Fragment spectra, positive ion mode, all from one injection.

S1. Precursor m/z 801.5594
'203.0865': 7 C16H11+
'219.1193': 100 C17H15+
'560.2289': 4
'616.4393': 2
'727.7188': 2
'728.5059': 7 C45H66N3O5+ (loss of C3H7NO)
'782.6102': 3
'783.9579': 16
'784.5751': 20
ID: Ion C48H73N4O6+, likely [M+NH4]+ of C48H69N3O6; structure open. Another ion of the same compound would help confirm this. It comes off at 2343 s.

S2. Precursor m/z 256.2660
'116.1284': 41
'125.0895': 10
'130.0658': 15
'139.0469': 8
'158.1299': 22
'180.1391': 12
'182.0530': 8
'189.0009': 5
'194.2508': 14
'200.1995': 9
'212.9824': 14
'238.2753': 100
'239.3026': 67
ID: No annotation. It comes off at 2344 s.

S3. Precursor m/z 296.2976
'95.0864': 8 C7H11+
'97.0657': 3 C6H9O+ (loss of C13H29N)
'97.1021': 12 C7H13+ (loss of C12H25NO)
'100.0766': 6 C5H10NO+ (loss of C14H28)
'107.0865': 3 C8H11+ (loss of C11H27NO)
'109.1021': 7 C8H13+ (loss of C11H25NO)
'111.0815': 5 C7H11O+ (loss of C12H27N)
'111.1178': 10 C8H15+ (loss of C11H23NO)
'114.0923': 11 C6H12NO+ (loss of C13H26)
'121.1022': 6 C9H13+ (loss of C10H25NO)
'123.1179': 5 C9H15+ (loss of C10H23NO)
'125.0971': 5 C8H13O+ (loss of C11H25N)
'125.1335': 3 C9H17+ (loss of C10H21NO)
'128.1081': 9 C7H14NO+ (loss of C12H24)
'135.1179': 10 C10H15+ (loss of C9H23NO)
'139.1129': 5 C9H15O+ (loss of C10H23N)
'142.1238': 6 C8H16NO+ (loss of C11H22)
'149.1337': 9 C11H17+ (loss of C8H21NO)
'153.1285': 3 C10H17O+ (loss of C9H21N)
'156.1396': 5 C9H18NO+ (loss of C10H20)
'163.1495': 5
'170.1553': 4 C10H20NO+ (loss of C9H18)
'177.1653': 4
'184.1711': 3 C11H22NO+ (loss of C8H16)
'198.1868': 3 C12H24NO+ (loss of C7H14)
'261.2599': 22 C19H33+ (loss of H2O + NH3)
'279.2706': 19 C19H35O+ (loss of NH3)
'296.2972': 100 C19H38NO+ precursor
ID: Tentatively the lipid FA 19:1 amide (C19H37NO, [M+H]+). It comes off at 2371 s.

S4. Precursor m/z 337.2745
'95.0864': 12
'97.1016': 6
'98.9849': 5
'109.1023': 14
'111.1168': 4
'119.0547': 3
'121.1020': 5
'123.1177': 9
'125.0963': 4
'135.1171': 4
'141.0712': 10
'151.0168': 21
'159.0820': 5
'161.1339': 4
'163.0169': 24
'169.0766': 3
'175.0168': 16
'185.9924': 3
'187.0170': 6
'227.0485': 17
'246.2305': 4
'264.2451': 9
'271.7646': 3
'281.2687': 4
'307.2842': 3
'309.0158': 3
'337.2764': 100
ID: Tentative composition C21H37O3+. It comes off at 2413 s.

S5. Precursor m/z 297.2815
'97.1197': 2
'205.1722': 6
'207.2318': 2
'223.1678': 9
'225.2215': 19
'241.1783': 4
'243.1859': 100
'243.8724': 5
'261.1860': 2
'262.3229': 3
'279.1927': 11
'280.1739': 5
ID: Tentative composition C19H37O2+. A better scan would help confirm this. Much of the strong signal is not assigned to this ion. It comes off at 2435 s.

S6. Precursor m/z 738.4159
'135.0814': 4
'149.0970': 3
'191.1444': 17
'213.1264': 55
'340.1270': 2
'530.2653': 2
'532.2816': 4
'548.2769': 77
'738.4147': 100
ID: Tentative formulas, best first: C42H57N3NaO7+ (score 0.16, explains 100%). Small ions: 135.0814 C9H11O+. It comes off at 2571 s.

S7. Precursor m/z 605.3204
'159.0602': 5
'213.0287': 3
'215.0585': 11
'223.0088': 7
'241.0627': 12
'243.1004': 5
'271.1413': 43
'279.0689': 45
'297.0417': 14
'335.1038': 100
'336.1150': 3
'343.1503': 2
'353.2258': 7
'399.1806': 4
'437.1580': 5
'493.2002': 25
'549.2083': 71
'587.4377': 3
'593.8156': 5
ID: Ion formula C33H51O6P2+; adduct and structure open. A better scan would help confirm this. It comes off at 2589 s.

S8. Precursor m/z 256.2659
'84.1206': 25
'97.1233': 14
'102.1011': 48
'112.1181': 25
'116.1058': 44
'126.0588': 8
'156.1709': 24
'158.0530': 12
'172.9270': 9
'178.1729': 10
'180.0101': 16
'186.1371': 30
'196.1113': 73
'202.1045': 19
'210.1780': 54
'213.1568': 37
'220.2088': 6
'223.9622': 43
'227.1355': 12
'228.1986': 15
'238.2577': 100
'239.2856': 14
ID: Tentative composition C16H34NO+. A better scan would help confirm this. It comes off at 2645 s.

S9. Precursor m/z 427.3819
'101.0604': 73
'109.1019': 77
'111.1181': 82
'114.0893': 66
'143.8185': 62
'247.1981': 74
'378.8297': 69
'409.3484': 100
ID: Tentative composition C26H51O4+. It comes off at 2647 s.

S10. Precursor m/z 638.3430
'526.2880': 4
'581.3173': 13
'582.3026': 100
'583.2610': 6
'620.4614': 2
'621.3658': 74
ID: Tentative composition C33H54NO7P2+. Another ion of the same compound would help confirm this. Much of the strong signal is not assigned to this ion. It comes off at 2665 s.

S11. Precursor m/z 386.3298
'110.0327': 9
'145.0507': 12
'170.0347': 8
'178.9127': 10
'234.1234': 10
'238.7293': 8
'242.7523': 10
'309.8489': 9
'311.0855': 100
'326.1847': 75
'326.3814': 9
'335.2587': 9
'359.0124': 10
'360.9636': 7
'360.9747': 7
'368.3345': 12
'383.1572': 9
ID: Tentative composition C22H44NO4+. Another ion of the same compound would help confirm this. Much of the strong signal is not assigned to this ion. It comes off at 2683 s.

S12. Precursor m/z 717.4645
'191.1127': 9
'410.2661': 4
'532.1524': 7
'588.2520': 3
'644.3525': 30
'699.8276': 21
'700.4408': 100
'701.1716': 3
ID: Tentative formulas, best first: C45H60F3N2O2+ (score 0.14, explains 50%). It comes off at 2748 s.

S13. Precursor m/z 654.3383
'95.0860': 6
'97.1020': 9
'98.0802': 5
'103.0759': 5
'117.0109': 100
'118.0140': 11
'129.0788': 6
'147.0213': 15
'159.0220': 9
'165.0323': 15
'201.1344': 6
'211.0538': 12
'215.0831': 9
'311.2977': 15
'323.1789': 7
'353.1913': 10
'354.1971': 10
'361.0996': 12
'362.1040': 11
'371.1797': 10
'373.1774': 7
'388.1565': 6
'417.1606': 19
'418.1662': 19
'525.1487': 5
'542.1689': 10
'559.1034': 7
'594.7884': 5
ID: Small ions: 103.0759 C5H11O2+, 97.1020 C7H13+, 95.0860 C7H11+. It comes off at 2773 s.

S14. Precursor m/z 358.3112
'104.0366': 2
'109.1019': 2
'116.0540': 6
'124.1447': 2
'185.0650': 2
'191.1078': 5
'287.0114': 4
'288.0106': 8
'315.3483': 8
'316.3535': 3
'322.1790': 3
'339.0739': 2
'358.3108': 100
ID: Tentative composition C22H41NNaO+. Another ion of the same compound would help confirm this. It comes off at 2803 s.

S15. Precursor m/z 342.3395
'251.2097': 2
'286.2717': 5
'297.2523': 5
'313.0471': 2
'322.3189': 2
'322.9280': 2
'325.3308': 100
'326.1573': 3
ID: Tentative composition C21H44NO2+. It comes off at 2845 s.

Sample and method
Organism: Mus musculus
Mass spectrometer: LTQ Orbitrap Velos
Study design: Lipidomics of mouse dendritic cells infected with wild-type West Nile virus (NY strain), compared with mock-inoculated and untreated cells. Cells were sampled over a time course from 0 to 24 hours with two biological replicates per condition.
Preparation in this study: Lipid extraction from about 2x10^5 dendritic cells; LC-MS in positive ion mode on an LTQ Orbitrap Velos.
Material: dendritic cells
Treatment: mock inoculum
Time: 4 h
Method: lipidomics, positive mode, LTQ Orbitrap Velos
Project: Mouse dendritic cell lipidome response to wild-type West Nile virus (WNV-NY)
Keywords: omics, proteomics, West Nile virus
